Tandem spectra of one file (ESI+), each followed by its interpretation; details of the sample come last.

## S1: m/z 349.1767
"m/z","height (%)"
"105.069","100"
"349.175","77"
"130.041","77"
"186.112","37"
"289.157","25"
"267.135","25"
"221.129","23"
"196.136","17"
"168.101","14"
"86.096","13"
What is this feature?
Tentative composition C18H25N2O5+. This scan alone may not settle the call. Confidence 0.75. Eluted at 0.6 min.

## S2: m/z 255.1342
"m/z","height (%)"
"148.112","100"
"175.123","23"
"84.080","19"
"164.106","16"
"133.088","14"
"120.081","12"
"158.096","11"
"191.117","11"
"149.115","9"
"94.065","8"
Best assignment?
Fragment formulas: 175.123 C11H15N2+, 164.106 C10H14NO+, 148.112 C10H14N+, 84.080 C5H10N+. C12H19N2O4+; most likely C12H18N2O4 as [M+H]+. No structure assigned. Confidence 0.88. Eluted at 0.7 min.
Ranked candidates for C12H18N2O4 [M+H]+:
0.30 pyrraline, NC(CCCCn1c(C=O)ccc1CO)C(=O)O
0.70 not listed

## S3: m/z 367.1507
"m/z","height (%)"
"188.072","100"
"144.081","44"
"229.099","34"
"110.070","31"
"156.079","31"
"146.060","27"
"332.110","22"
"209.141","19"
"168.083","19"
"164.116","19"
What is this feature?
Assigned ions: 332.110 C17H18NO6+, 156.079 C11H10N+. Tentative composition C17H23N2O7+. Eluted at 0.8 min.

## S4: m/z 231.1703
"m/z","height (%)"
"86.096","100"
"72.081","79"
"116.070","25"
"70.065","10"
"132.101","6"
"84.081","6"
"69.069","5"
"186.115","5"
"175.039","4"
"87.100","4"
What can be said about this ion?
Fragment formulas: 116.070 C5H10NO2+, 86.096 C5H12N+, 72.081 C4H10N+, 70.065 C4H8N+. Tentatively H-Ile-Val-OH, CCC(C)C(N)C(=O)NC(C(=O)O)C(C)C or a related isomer (C11H22N2O3, [M+H]+). Likely class: Carboxylic acids and derivatives. Confidence 0.58. Eluted at 0.8 min.
Ranked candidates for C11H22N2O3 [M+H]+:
0.11 H-Ile-Val-OH, CCC(C)C(N)C(=O)NC(C(=O)O)C(C)C
0.09 Leucylvaline, CC(C)CC(N)C(=O)NC(C(=O)O)C(C)C
0.80 not listed

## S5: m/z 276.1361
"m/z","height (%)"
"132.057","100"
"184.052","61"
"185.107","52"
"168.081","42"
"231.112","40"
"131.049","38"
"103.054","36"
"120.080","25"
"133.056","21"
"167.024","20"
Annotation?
Probably not a sample metabolite as such: calcium adduct ion, CaC10H24N2O4+. Confidence 0.52. Eluted at 0.9 min.

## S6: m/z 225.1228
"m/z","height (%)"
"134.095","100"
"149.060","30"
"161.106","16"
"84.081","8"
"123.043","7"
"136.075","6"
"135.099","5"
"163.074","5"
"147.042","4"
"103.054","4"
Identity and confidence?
Fragment formulas: 161.106 C10H13N2+, 149.060 C9H9O2+, 136.075 C8H10NO+, 134.095 C9H12N+, 123.043 C7H7O2+, 84.081 C5H10N+. Tentative composition C11H17N2O3+. Confidence 0.63. Eluted at 1.1 min.

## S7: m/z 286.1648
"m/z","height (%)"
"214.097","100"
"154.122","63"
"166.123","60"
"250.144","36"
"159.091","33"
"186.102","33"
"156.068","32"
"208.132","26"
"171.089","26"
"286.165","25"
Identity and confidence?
C14H24NO5+; most likely C14H23NO5 as [M+H]+. No structure assigned. This scan alone may not settle the call. Confidence 0.86. Eluted at 1.3 min.

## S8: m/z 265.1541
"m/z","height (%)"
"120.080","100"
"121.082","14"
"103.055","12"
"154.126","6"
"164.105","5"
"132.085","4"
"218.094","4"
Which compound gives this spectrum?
C14H21N2O3+; most likely C14H20N2O3 as [M+H]+. No structure assigned. Likely class: Carboxylic acids and derivatives. This scan alone may not settle the call. Confidence 0.84. Eluted at 1.4 min.
Ranked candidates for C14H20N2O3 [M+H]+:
0.13 Phenylalanylvaline, CC(C)C(NC(=O)C(N)Cc1ccccc1)C(=O)O
0.04 Valylphenylalanine, CC(C)C(N)C(=O)NC(Cc1ccccc1)C(=O)O
0.83 not listed

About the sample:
Organism: Homo sapiens
Mass spectrometer: maXis
Preparation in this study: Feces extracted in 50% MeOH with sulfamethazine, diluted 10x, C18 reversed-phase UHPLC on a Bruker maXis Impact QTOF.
This injection: material: feces; method: C18 RP-UHPLC, Bruker maXis Impact; clinical group: HIV infection with opioid and methamphetamine addiction; treatment: no buffer; extract: 50% methanol
Study: SEED - HNRC MIBI HIV fecal samples 04042019
MassIVE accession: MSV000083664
